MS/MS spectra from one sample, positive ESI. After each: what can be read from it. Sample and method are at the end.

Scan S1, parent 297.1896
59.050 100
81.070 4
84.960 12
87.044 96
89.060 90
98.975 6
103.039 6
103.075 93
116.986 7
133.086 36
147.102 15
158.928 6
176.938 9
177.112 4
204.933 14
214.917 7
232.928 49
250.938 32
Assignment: Likely hexaethylene glycol monomethyl ether, COCCOCCOCCOCCOCCOCCO (C13H28O7, [M+H]+). Estimated probability 0.72. tR 2.4 min.
Peak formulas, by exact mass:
147.102 = C7H15O3+ from *CCOCCOCCOC
103.075 = C5H11O2+ from *CCOCCOC
103.039 = C4H7O3+
89.060 = C4H9O2+
87.044 = C4H7O2+
81.070 = C6H9+
59.050 = C3H7O+
Possible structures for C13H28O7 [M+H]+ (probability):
hexaethylene glycol monomethyl ether, COCCOCCOCCOCCOCCOCCO: 72%
not listed: 28%

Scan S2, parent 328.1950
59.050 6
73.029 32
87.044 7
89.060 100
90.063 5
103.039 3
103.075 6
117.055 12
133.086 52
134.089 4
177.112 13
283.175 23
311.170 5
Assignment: Likely O=COCCOCCOCCOCCOCCOCCO (C13H26O8, [M+NH4]+). Likely class: Carboxylic acids and derivatives. Estimated probability 0.75. tR 2.4 min.
Peak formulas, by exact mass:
311.170 = C13H27O8+ (loss of NH3)
283.175 = C12H27O7+ (loss of CH3NO)
117.055 = C5H9O3+
103.075 = C5H11O2+
89.060 = C4H9O2+ from *CCOCCO
87.044 = C4H7O2+
73.029 = C3H5O2+
59.050 = C3H7O+
Possible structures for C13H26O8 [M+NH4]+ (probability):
O=COCCOCCOCCOCCOCCOCCO: 75%
not listed: 25%

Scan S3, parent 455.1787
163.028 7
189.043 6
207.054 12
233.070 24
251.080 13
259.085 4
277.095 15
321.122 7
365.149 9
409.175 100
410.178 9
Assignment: Reads as metal adduct ion. Estimated probability 0.56. tR 2.4 min.

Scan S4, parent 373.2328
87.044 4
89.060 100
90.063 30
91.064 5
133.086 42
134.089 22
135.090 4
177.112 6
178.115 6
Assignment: By mass alone: 89.060 C4H9O2+. tR 2.4 min.

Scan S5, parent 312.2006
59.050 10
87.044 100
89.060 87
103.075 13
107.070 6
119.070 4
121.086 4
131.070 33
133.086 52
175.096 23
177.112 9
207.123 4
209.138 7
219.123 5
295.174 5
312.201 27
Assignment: Likely formula C13H26O7 ([M+NH4]+, ion C13H30NO7+). Estimated probability 0.80. tR 2.5 min.
Peak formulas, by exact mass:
312.201 = C13H30NO7+ (precursor)
295.174 = C13H27O7+ (loss of NH3)
219.123 = C10H19O5+ (loss of C3H11NO2)
209.138 = C9H21O5+
207.123 = C9H19O5+
131.070 = C6H11O3+
107.070 = C4H11O3+
103.075 = C5H11O2+
89.060 = C4H9O2+
87.044 = C4H7O2+
59.050 = C3H7O+
Possible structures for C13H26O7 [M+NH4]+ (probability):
COCCOCCOCCOCCOCCC(=O)OC: 29%
OCCOCCOCCOCCOCCOCC1CO1: 4%
COCCOCCOCCOCCOCCOCC=O: 4%
not listed: 63%

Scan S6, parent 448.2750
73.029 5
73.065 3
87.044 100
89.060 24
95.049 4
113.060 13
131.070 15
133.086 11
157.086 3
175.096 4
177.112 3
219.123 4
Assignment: Ion formula probably C18H42NO11+. Estimated probability 0.66. tR 2.5 min.
Peak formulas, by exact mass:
219.123 = C10H19O5+
175.096 = C8H15O4+
131.070 = C6H11O3+
113.060 = C6H9O2+
95.049 = C6H7O+
89.060 = C4H9O2+
87.044 = C4H7O2+
73.029 = C3H5O2+

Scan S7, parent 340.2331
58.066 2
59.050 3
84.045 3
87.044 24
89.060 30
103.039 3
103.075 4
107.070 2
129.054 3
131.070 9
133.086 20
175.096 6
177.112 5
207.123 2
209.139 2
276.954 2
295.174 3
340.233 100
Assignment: Ion formula probably C15H34NO7+. This ion alone may not settle the call. Estimated probability 0.88. tR 2.5 min.
Peak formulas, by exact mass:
340.233 = C15H34NO7+ (precursor)
209.139 = C9H21O5+
207.123 = C9H19O5+
175.096 = C8H15O4+
131.070 = C6H11O3+
129.054 = C6H9O3+
107.070 = C4H11O3+
103.075 = C5H11O2+
103.039 = C4H7O3+
89.060 = C4H9O2+
87.044 = C4H7O2+
84.045 = C4H6NO+
59.050 = C3H7O+
58.066 = C3H8N+

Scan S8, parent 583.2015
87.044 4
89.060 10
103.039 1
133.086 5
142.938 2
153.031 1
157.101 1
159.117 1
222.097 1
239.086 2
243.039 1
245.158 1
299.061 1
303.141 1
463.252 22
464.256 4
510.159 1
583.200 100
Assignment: By mass alone: 159.117 C12H15+, 157.101 C12H13+, 103.039 C4H7O3+, 89.060 C4H9O2+, 87.044 C4H7O2+. tR 2.5 min.

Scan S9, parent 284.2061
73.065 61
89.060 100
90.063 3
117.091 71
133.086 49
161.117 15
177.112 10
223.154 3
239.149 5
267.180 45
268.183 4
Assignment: [M+NH4]+ of C12H26O6; best candidate, uncertain: 3,6,9,12,15-Pentaoxaheptadecan-1-ol, CCOCCOCCOCCOCCOCCO. Estimated probability 0.62. tR 2.5 min.
Peak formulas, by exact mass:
267.180 = C12H27O6+ (loss of NH3)
239.149 = C10H23O6+ (loss of C2H7N)
117.091 = C6H13O2+
89.060 = C4H9O2+
73.065 = C4H9O+
Possible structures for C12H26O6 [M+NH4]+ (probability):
3,6,9,12,15-Pentaoxaheptadecan-1-ol, CCOCCOCCOCCOCCOCCO: 62%
not listed: 38%

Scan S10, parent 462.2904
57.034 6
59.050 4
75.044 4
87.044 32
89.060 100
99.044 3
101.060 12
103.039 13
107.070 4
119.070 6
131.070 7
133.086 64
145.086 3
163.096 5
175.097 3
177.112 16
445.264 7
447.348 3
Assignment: [M+NH4]+ of C19H40O11; a weak lead is OCCOCCOCCOCCOCCOCCOCCOCCOCCOCO or something close to it. Estimated probability 0.51. tR 2.5 min.
Peak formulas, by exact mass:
445.264 = C19H41O11+ (loss of NH3)
163.096 = C7H15O4+
131.070 = C6H11O3+
119.070 = C5H11O3+
103.039 = C4H7O3+
101.060 = C5H9O2+
89.060 = C4H9O2+
87.044 = C4H7O2+
75.044 = C3H7O2+
57.034 = C3H5O+
Possible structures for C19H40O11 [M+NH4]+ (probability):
OCCOCCOCCOCCOCCOCCOCCOCCOCC(O)CO (in silico): 8%
OCCOCCOCCOCCOCCOCCOCCOCCOCCOCO: 3%
not listed: 89%

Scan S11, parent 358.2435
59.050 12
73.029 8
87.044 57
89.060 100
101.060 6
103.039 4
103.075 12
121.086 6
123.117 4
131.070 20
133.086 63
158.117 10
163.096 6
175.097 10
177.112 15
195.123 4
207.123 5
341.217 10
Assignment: Ion formula probably C15H36NO8+. Estimated probability 0.65. tR 2.5 min.
Peak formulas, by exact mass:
341.217 = C15H33O8+ (loss of NH3)
195.123 = C8H19O5+
175.097 = C8H15O4+
163.096 = C7H15O4+
158.117 = C8H16NO2+
131.070 = C6H11O3+
123.117 = C9H15+
121.086 = C5H13O3+
103.075 = C5H11O2+
103.039 = C4H7O3+
101.060 = C5H9O2+
89.060 = C4H9O2+
87.044 = C4H7O2+
73.029 = C3H5O2+
59.050 = C3H7O+
Possible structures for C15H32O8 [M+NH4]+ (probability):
COCCOCCOCCOCCOCCOCCOCCO: 14%
OCCCOCCOCCOCCOCCOCCOCCO: 11%
not listed: 75%

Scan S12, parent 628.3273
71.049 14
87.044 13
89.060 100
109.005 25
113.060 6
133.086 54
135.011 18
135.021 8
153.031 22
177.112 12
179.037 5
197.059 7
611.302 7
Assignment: Ion formula probably C27H46N7O10+. A better scan would help confirm this. Estimated probability 0.65. tR 2.5 min.
Peak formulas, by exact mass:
611.302 = C27H43N6O10+ (loss of NH3)
113.060 = C6H9O2+
89.060 = C4H9O2+
87.044 = C4H7O2+
71.049 = C4H7O+

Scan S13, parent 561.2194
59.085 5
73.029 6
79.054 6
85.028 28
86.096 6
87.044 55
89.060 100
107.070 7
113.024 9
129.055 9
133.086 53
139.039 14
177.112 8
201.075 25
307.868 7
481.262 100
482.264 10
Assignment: Ion formula probably C20H42NaO14S+. This ion alone may not settle the call. Estimated probability 0.70. tR 2.5 min.
Peak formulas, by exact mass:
481.262 = C20H42NaO11+ (loss of SO3)
201.075 = C9H13O5+
139.039 = C7H7O3+
129.055 = C6H9O3+
113.024 = C5H5O3+
107.070 = C4H11O3+
89.060 = C4H9O2+
87.044 = C4H7O2+
85.028 = C4H5O2+
79.054 = C6H7+
73.029 = C3H5O2+
59.085 = C4H11+

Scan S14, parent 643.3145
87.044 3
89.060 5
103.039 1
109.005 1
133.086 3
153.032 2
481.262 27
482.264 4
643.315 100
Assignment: Ion formula probably C26H52NaO16+. A better scan would help confirm this. Estimated probability 0.69. tR 2.5 min.
Peak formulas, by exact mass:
643.315 = C26H52NaO16+ (precursor)
481.262 = C20H42NaO11+
89.060 = C4H9O2+
87.044 = C4H7O2+

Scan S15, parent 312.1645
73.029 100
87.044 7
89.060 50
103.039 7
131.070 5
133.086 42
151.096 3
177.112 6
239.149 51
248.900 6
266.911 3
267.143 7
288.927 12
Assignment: Likely formula C12H22O8 ([M+NH4]+, ion C12H26NO8+). Estimated probability 0.73. tR 2.6 min.
Peak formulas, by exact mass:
267.143 = C11H23O7+ (loss of CH3NO)
239.149 = C10H23O6+ (loss of C2H3NO2)
131.070 = C6H11O3+
103.039 = C4H7O3+
89.060 = C4H9O2+
87.044 = C4H7O2+
73.029 = C3H5O2+
Possible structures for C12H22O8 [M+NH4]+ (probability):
O=COCCOCCOCCOCCOCCOC=O (in silico): 18%
not listed: 82%

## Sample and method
Organism or sample type: Homo sapiens
MS platform: Q Exactive
Study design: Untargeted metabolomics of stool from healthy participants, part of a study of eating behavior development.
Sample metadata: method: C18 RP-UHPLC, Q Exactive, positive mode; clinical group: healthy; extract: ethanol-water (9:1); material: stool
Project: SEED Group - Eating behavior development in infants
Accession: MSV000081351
